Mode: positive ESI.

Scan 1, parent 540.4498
57.070, 165 [C4H9+]
67.055, 21
69.070, 47 [C5H9+]
71.086, 177 [C5H11+]
73.065, 46 [C4H9O+]
81.070, 65 [C6H9+]
83.086, 50 [C6H11+]
85.101, 121 [C6H13+]
87.044, 38
89.060, 1000
93.070, 34
95.086, 51 [C7H11+]
97.101, 51 [C7H13+]
99.044, 34
102.091, 24
107.070, 26
107.086, 27
109.101, 39
111.117, 25
117.091, 32
121.101, 26
123.117, 48 [C9H15+]
133.086, 571
135.117, 25
163.112, 22
177.112, 149
227.128, 23
239.149, 22
264.269, 33
265.272, 40
283.261, 38
285.279, 28
327.201, 160 [C14H31O8+]
340.321, 66
447.347, 42
523.420, 34
ID: Tentatively CCCCCCCCCCCCCCOCCOCCOCCOCCOCCOCCOCCO or a related isomer (C28H58O8, [M+NH4]+). Class: Organooxygen compounds. RT 5.7 min.
Possible structures for C28H58O8 [M+NH4]+ (probability): CCCCCCCCCCCCCCOCCOCCOCCOCCOCCOCCOCCO 0.26 | something else 0.74

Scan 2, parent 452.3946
55.055, 14
57.034, 12
57.070, 110 [C4H9+]
67.055, 21
69.070, 40 [C5H9+]
71.086, 113 [C5H11+]
73.065, 20
81.070, 44 [C6H9+]
83.086, 30
85.101, 73 [C6H13+]
87.044, 17
89.060, 1000
90.063, 16
93.070, 20
95.086, 50 [C7H11+]
97.065, 15
97.101, 31
107.070, 33
107.086, 22
109.101, 32
111.117, 14
119.085, 12
121.101, 27
123.117, 18
133.086, 629
134.089, 16
135.117, 21
149.133, 12
151.097, 53 [C6H15O4+]
177.112, 97
195.123, 42 [C8H19O5+]
239.149, 567 [C10H23O6+]
240.152, 26
399.325, 12
435.372, 45
447.348, 27
ID: [M+NH4]+ of C24H50O6; probably CCCCCCCCCCCCCCOCCOCCOCCOCCOCCO or a near isomer. Class: Organooxygen compounds. RT 5.7 min.
Possible structures for C24H50O6 [M+NH4]+ (probability): CCCCCCCCCCCCCCOCCOCCOCCOCCOCCO 0.73 | something else 0.27

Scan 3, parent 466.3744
57.070, 347 [C4H9+]
67.055, 47 [C5H7+]
69.070, 104 [C5H9+]
71.086, 369 [C5H11+]
73.029, 563 [C3H5O2+]
81.070, 148 [C6H9+]
83.086, 83 [C6H11+]
85.101, 235 [C6H13+]
87.044, 70 [C4H7O2+]
89.060, 1000
93.070, 56 [C7H9+]
95.086, 135 [C7H11+]
97.065, 34
97.101, 68 [C7H13+]
99.117, 34
107.070, 41 [C4H11O3+]
107.086, 50 [C8H11+]
109.065, 31
109.101, 84 [C8H13+]
111.117, 49 [C8H15+]
121.086, 41
121.101, 77
123.117, 43 [C9H15+]
131.070, 41 [C6H11O3+]
133.086, 750
135.117, 63 [C10H15+]
149.132, 37
151.097, 77 [C6H15O4+]
177.113, 120
195.123, 54 [C8H19O5+]
239.149, 672 [C10H23O6+]
240.154, 31
267.143, 43 [C11H23O7+]
421.353, 121 [C23H49O6+ (loss of CH3NO)]
447.345, 65
448.343, 38
ID: Ion C24H52NO7+, likely [M+NH4]+ of C24H48O7; structure open. Class: Carboxylic acids and derivatives. A better scan would help confirm this. RT 5.7 min.
Possible structures for C24H48O7 [M+NH4]+ (probability): CCCCCCCCCCCCCC(=O)OCCOCCOCCOCCOCCO 0.05 | CCCCCCCCCCCCCOCCOCCOCCOCCOCCOC=O (in silico) 0.05 | CCCCCCCCCCCCOCCOCCOCCOCCOCCOC(C)=O 0.03 | something else 0.87

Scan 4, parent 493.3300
57.070, 84 [C4H9+]
67.055, 47 [C5H7+]
69.070, 67 [C5H9+]
71.086, 55 [C5H11+]
81.070, 113 [C6H9+]
83.086, 51 [C6H11+]
89.060, 39
93.070, 55 [C7H9+]
95.086, 140 [C7H11+]
97.065, 36 [C6H9O+]
97.101, 38 [C7H13+]
99.044, 30 [C5H7O2+]
105.070, 32 [C8H9+]
107.086, 73 [C8H11+]
109.065, 30 [C7H9O+]
109.101, 103 [C8H13+]
119.086, 35 [C9H11+]
121.101, 72
123.117, 34 [C9H15+]
125.096, 46
127.111, 40 [C8H15O+]
133.101, 68
135.117, 83 [C10H15+]
145.101, 28 [C11H13+]
147.117, 46 [C11H15+]
149.133, 35 [C11H17+]
159.117, 32 [C12H15+]
251.047, 157
307.109, 174
308.112, 60
363.172, 298
364.175, 119
419.235, 107
420.239, 42
447.347, 38
493.329, 1000 [C30H46NaO4+ (precursor)]
ID: Tentative composition C30H46NaO4+. RT 5.7 min.

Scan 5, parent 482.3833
55.055, 168 [C4H7+]
57.070, 346 [C4H9+]
67.055, 187 [C5H7+]
69.070, 369 [C5H9+]
71.086, 252 [C5H11+]
81.070, 1000 [C6H9+]
83.086, 419 [C6H11+]
85.101, 204 [C6H13+]
89.060, 322
93.070, 297 [C7H9+]
95.049, 203 [C6H7O+]
95.086, 724 [C7H11+]
97.065, 341 [C6H9O+]
97.101, 345 [C7H13+]
107.086, 396 [C8H11+]
109.101, 481 [C8H13+]
111.081, 198 [C7H11O+]
119.086, 228 [C9H11+]
121.101, 359
123.117, 267 [C9H15+]
125.096, 157
133.101, 240
135.081, 190 [C9H11O+]
135.117, 330 [C10H15+]
143.070, 640 [C7H11O3+]
147.117, 191 [C11H15+]
149.133, 254 [C11H17+]
153.091, 197 [C9H13O2+]
159.117, 247 [C12H15+]
170.117, 187 [C9H16NO2+]
177.127, 801 [C12H17O+]
195.138, 324 [C12H19O2+]
419.353, 221 [C27H47O3+ (loss of CH5NO2)]
423.326, 323
429.333, 281
447.339, 536
ID: Ion C28H52NO5+, likely [M+NH4]+ of C28H48O5; structure open. RT 5.7 min.

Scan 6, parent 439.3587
57.070, 38 [C4H9+]
67.055, 27 [C5H7+]
69.070, 55 [C5H9+]
71.086, 33 [C5H11+]
81.070, 80 [C6H9+]
83.086, 47 [C6H11+]
87.044, 77 [C4H7O2+]
89.060, 37
93.070, 43 [C7H9+]
95.086, 164 [C7H11+]
97.101, 41 [C7H13+]
107.086, 60 [C8H11+]
109.101, 92 [C8H13+]
119.085, 39 [C9H11+]
121.101, 81
123.117, 52 [C9H15+]
125.096, 26
133.101, 43
135.117, 68 [C10H15+]
137.132, 33 [C10H17+]
147.117, 33 [C11H15+]
149.133, 46 [C11H17+]
161.133, 33 [C12H17+]
163.148, 44 [C12H19+]
175.148, 52 [C13H19+]
189.164, 31 [C14H21+]
203.143, 28 [C14H19O+]
259.205, 134 [C18H27O+]
283.206, 41 [C20H27O+]
385.309, 35 [C26H41O2+ (loss of C4H6)]
403.331, 34
409.347, 320 [C29H45O+ (loss of CH2O)]
410.350, 45
421.348, 305 [C30H45O+ (loss of H2O)]
422.353, 51
439.359, 1000 [C30H47O2+ (precursor)]
ID: Tentative composition C30H47O2+. A better scan would help confirm this. RT 5.7 min.

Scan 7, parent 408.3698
57.070, 248 [C4H9+]
67.055, 20
69.070, 51 [C5H9+]
71.086, 260 [C5H11+]
73.065, 29
81.070, 55 [C6H9+]
83.086, 47 [C6H11+]
85.101, 178 [C6H13+]
87.044, 21
89.060, 1000
93.070, 19
95.086, 66 [C7H11+]
97.101, 54 [C7H13+]
99.117, 19
105.070, 18
107.070, 77 [C4H11O3+]
107.086, 26
109.101, 42 [C8H13+]
111.117, 29
121.101, 34
123.117, 20
133.086, 411
135.117, 26
145.101, 21
147.117, 22
151.097, 67 [C6H15O4+]
159.117, 20
177.112, 84
187.148, 21
195.123, 443 [C8H19O5+]
215.143, 39
233.154, 24
355.300, 82
373.310, 110
391.345, 178
392.348, 18
ID: Tentatively 2-[2-[2-(2-tetradecoxyethoxy)ethoxy]ethoxy]ethanol, CCCCCCCCCCCCCCOCCOCCOCCOCCO or a related isomer (C22H46O5, [M+NH4]+). Class: Organooxygen compounds. RT 5.7 min.
Possible structures for C22H46O5 [M+NH4]+ (probability): 2-[2-[2-(2-tetradecoxyethoxy)ethoxy]ethoxy]ethanol, CCCCCCCCCCCCCCOCCOCCOCCOCCO 0.67 | something else 0.33

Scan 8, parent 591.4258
57.070, 21
59.050, 12
67.055, 14
69.070, 20
71.086, 23
79.055, 10
81.070, 138 [C6H9+]
83.086, 13
85.029, 23
85.101, 14
93.070, 19
95.086, 39
97.101, 17
107.049, 23
107.086, 25
109.101, 27
119.086, 11
121.101, 19
123.117, 12
125.096, 13
133.101, 15
135.117, 16
137.132, 10
145.101, 11
147.117, 11
149.133, 11
157.101, 30
159.117, 14
163.148, 10
308.294, 10
313.273, 17
393.351, 13
411.362, 1000 [C29H47O+]
412.366, 116
429.373, 54 [C29H49O2+]
ID: Tentatively CCC(CCC(C)C1CCC2C3C(=O)C=C4CC(OC5OC(CO)C(O)C(O)C5O)CCC4(C)C3CCC12C)C(C)C or a related isomer (C35H58O7, [M+H]+). Class: Steroids and steroid derivatives. RT 5.7 min.
Possible structures for C35H58O7 [M+H]+ (probability): CCC(CCC(C)C1CCC2C3C(=O)C=C4CC(OC5OC(CO)C(O)C(O)C5O)CCC4(C)C3CCC12C)C(C)C 0.67 | something else 0.33

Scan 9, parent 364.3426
57.070, 207 [C4H9+]
67.055, 11
69.070, 35
71.086, 228 [C5H11+]
73.065, 19
81.070, 30
83.086, 32
85.101, 153 [C6H13+]
87.044, 15
89.060, 1000
95.086, 28
97.101, 34
99.117, 17
107.070, 66 [C4H11O3+]
107.086, 13
109.101, 23
111.117, 22
123.117, 13
133.086, 232
151.097, 652 [C6H15O4+]
152.100, 13
285.280, 12
347.317, 100 [C20H43O4+ (loss of NH3)]
ID: Tentatively 2-[2-(2-tetradecoxyethoxy)ethoxy]ethanol, CCCCCCCCCCCCCCOCCOCCOCCO or a related isomer (C20H42O4, [M+NH4]+). Class: Organooxygen compounds. RT 5.7 min.
Possible structures for C20H42O4 [M+NH4]+ (probability): 2-[2-(2-tetradecoxyethoxy)ethoxy]ethanol, CCCCCCCCCCCCCCOCCOCCOCCO 0.60 | something else 0.40

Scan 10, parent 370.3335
57.070, 219 [C4H9+]
67.055, 128 [C5H7+]
69.070, 107 [C5H9+]
71.086, 257 [C5H11+]
79.055, 57 [C6H7+]
81.070, 230 [C6H9+]
83.086, 161 [C6H11+]
85.101, 126 [C6H13+]
86.060, 88
86.097, 393
93.070, 72 [C7H9+]
95.086, 341 [C7H11+]
97.065, 60 [C6H9O+]
97.101, 159 [C7H13+]
99.080, 95 [C6H11O+]
107.086, 90 [C8H11+]
109.101, 248 [C8H13+]
111.117, 57 [C8H15+]
119.086, 257 [C9H11+]
121.101, 247
123.080, 55
123.117, 110 [C9H15+]
132.102, 315
133.101, 149
135.117, 210 [C10H15+]
147.117, 59 [C11H15+]
149.133, 88 [C11H17+]
183.175, 103 [C12H23O+]
197.190, 95 [C13H25O+]
251.237, 118 [C17H31O+]
289.289, 71 [C21H37+ (loss of CH7NO3)]
299.273, 104 [C22H35+ (loss of H9NO3)]
317.283, 250 [C22H37O+ (loss of 2 H2O + NH3)]
335.294, 1000 [C22H39O2+ (loss of H2O + NH3)]
336.297, 121
353.307, 331 [C22H41O3+ (loss of NH3)]
ID: Tentative composition C22H44NO3+. A better scan would help confirm this. RT 5.7 min.

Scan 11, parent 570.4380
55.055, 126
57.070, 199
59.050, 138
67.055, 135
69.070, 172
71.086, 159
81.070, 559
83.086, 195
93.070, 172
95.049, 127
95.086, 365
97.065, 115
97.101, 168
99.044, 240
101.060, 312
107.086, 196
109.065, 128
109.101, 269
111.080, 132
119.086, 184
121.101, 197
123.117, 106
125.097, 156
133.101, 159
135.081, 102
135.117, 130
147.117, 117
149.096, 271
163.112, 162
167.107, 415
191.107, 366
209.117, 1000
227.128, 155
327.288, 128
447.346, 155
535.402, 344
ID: Candidate ion formulas, none certain: C32H60NO7+ (score 0.47, explains 100%). Precursor loses H2O + NH3 to 535.402. Fragments with one fitting formula: 163.112 C11H15O+, 149.096 C10H13O+, 147.117 C11H15+, 135.117 C10H15+, 135.081 C9H11O+, 123.117 C9H15+, 119.086 C9H11+, 109.101 C8H13+, 109.065 C7H9O+, 107.086 C8H11+, 101.060 C5H9O2+, 99.044 C5H7O2+, 97.101 C7H13+, 97.065 C6H9O+, 95.086 C7H11+, 95.049 C6H7O+, 93.070 C7H9+, 83.086 C6H11+, 81.070 C6H9+, 71.086 C5H11+, 69.070 C5H9+, 67.055 C5H7+, 59.050 C3H7O+, 57.070 C4H9+, 55.055 C4H7+. RT 5.7 min.

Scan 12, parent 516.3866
57.070, 230 [C4H9+]
67.055, 74 [C5H7+]
69.070, 102 [C5H9+]
71.086, 193 [C5H11+]
79.055, 109 [C6H7+]
81.070, 351 [C6H9+]
83.086, 120 [C6H11+]
85.101, 122 [C6H13+]
95.049, 81 [C6H7O+]
95.086, 431 [C7H11+]
97.065, 70 [C6H9O+]
97.101, 88 [C7H13+]
105.070, 111 [C8H9+]
109.101, 136 [C8H13+]
123.081, 1000
123.117, 55 [C9H15+]
125.060, 75 [C7H9O2+]
141.091, 282 [C8H13O2+]
143.070, 58 [C7H11O3+]
151.076, 282 [C9H11O2+]
165.091, 59 [C10H13O2+]
169.086, 145 [C9H13O3+]
187.097, 313 [C9H15O4+]
207.102, 97 [C12H15O3+]
225.112, 119 [C12H17O4+]
239.237, 55 [C16H31O+]
243.123, 544 [C12H19O5+]
251.046, 92
307.109, 110
313.273, 744 [C19H37O3+]
314.277, 48
363.172, 148
419.235, 54
447.347, 56
481.352, 659 [C28H49O6+ (loss of H2O + NH3)]
482.356, 64
ID: Tentative composition C28H54NO7+. RT 5.7 min.

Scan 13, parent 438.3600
57.070, 334 [C4H9+]
67.055, 128 [C5H7+]
69.070, 290 [C5H9+]
71.086, 301 [C5H11+]
81.070, 442 [C6H9+]
83.086, 302 [C6H11+]
85.101, 242 [C6H13+]
93.070, 187 [C7H9+]
95.086, 588 [C7H11+]
97.065, 119 [C6H9O+]
97.101, 285 [C7H13+]
99.044, 252 [C5H7O2+]
107.086, 240 [C8H11+]
109.101, 398 [C8H13+]
111.081, 172 [C7H11O+]
111.117, 177 [C8H15+]
119.086, 131 [C9H11+]
121.101, 317
123.117, 243 [C9H15+]
133.101, 160
135.117, 245 [C10H15+]
137.133, 122 [C10H17+]
147.117, 131 [C11H15+]
149.132, 144 [C11H17+]
161.133, 145 [C12H17+]
163.148, 126 [C12H19+]
175.148, 123 [C13H19+]
181.123, 177 [C11H17O2+]
207.138, 149 [C13H19O2+]
221.154, 227 [C14H21O2+]
235.169, 282 [C15H23O2+]
357.316, 144 [C25H41O+ (loss of CH7NO3)]
375.326, 791 [C25H43O2+ (loss of CH5NO2)]
385.310, 1000 [C26H41O2+ (loss of 2 H2O + NH3)]
403.321, 876 [C26H43O3+ (loss of H2O + NH3)]
421.339, 245
ID: Ion C26H48NO4+, likely [M+NH4]+ of C26H44O4; structure open. A better scan would help confirm this. RT 5.8 min.

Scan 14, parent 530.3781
55.055, 177 [C4H7+]
57.070, 552 [C4H9+]
67.055, 258 [C5H7+]
69.070, 264 [C5H9+]
81.070, 381 [C6H9+]
83.086, 552 [C6H11+]
93.070, 204 [C7H9+]
95.086, 526 [C7H11+]
97.101, 663 [C7H13+]
107.086, 323 [C8H11+]
109.101, 424 [C8H13+]
111.080, 241 [C7H11O+]
119.086, 184 [C9H11+]
121.101, 358
125.096, 939
127.112, 236 [C8H15O+]
133.101, 171
135.117, 275 [C10H15+]
137.096, 167 [C9H13O+]
153.091, 299 [C9H13O2+]
165.091, 210 [C10H13O2+]
171.101, 181 [C9H15O3+]
175.097, 227 [C8H15O4+]
185.133, 264 [C14H17+]
189.112, 1000 [C9H17O4+]
189.163, 212 [C14H21+]
191.179, 690 [C14H23+]
203.143, 260 [C14H19O+]
213.112, 446 [C11H17O4+]
227.128, 420 [C12H19O4+]
313.273, 179 [C19H37O3+]
339.289, 207 [C21H39O3+]
369.228, 815
453.335, 281
495.369, 479
513.343, 652
ID: Tentative composition C30H53NNaO5+. This ion alone may not settle the call. RT 5.8 min.

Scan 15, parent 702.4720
55.055, 107 [C4H7+]
57.070, 288 [C4H9+]
67.055, 152 [C5H7+]
69.070, 135 [C5H9+]
71.086, 228 [C5H11+]
79.054, 99 [C6H7+]
81.070, 276 [C6H9+]
83.086, 247 [C6H11+]
85.101, 132 [C6H13+]
93.070, 218 [C7H9+]
95.086, 332 [C7H11+]
97.101, 329 [C7H13+]
107.086, 149 [C8H11+]
109.101, 200 [C8H13+]
111.081, 230 [C7H11O+]
121.065, 116 [C8H9O+]
121.101, 104
123.081, 137
125.096, 433
135.117, 84 [C10H15+]
139.075, 1000 [C8H11O2+]
153.091, 96 [C9H13O2+]
167.070, 681 [C9H11O3+]
184.074, 363 [C5H15NO4P+]
185.081, 93 [C9H13O4+]
189.112, 285 [C9H17O4+]
227.128, 880 [C12H19O4+]
241.107, 267 [C12H17O5+]
245.138, 138 [C12H21O5+]
313.273, 284 [C19H37O3+]
361.235, 205
411.202, 341
429.212, 206
479.336, 143 [C28H47O6+]
483.368, 377 [C28H51O6+]
497.346, 165
ID: A weak lead: PS O-31:3, C37H68NO9P, [M+H]+. A better scan would help confirm this. RT 5.8 min.

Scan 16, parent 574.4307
57.070, 192 [C4H9+]
67.055, 121 [C5H7+]
69.070, 83 [C5H9+]
71.086, 176 [C5H11+]
81.070, 177 [C6H9+]
83.086, 123 [C6H11+]
85.101, 133 [C6H13+]
93.070, 72 [C7H9+]
95.086, 223 [C7H11+]
97.065, 62 [C6H9O+]
97.101, 82 [C7H13+]
107.085, 66 [C8H11+]
109.101, 218 [C8H13+]
111.044, 233 [C6H7O2+]
111.081, 84 [C7H11O+]
121.101, 172
135.117, 135 [C10H15+]
139.112, 77 [C9H15O+]
145.101, 119 [C11H13+]
149.096, 60 [C10H13O+]
153.127, 150 [C10H17O+]
163.112, 410 [C11H15O+]
173.096, 97 [C12H13O+]
181.122, 434 [C11H17O2+]
191.107, 440 [C12H15O2+]
209.118, 140 [C12H17O3+]
227.128, 565 [C12H19O4+]
245.138, 194 [C12H21O5+]
283.154, 788 [C15H23O5+]
301.164, 361 [C15H25O6+]
313.273, 1000 [C19H37O3+]
314.277, 98
447.346, 64 [C28H47O4+]
521.381, 72
539.394, 657 [C31H55O7+ (loss of H2O + NH3)]
540.397, 71
ID: Tentative composition C31H60NO8+. RT 5.8 min.

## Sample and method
Sample origin: Homo sapiens
Mass spectrometer: Q Exactive
Preparation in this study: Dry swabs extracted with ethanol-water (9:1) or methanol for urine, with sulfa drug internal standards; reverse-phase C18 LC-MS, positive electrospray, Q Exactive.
This injection: method: C18 positive ESI, Q Exactive; material: anal region; clinical group: healthy; extract: ethanol-water (9:1)
Study: Amerindians UrbanizationGradient
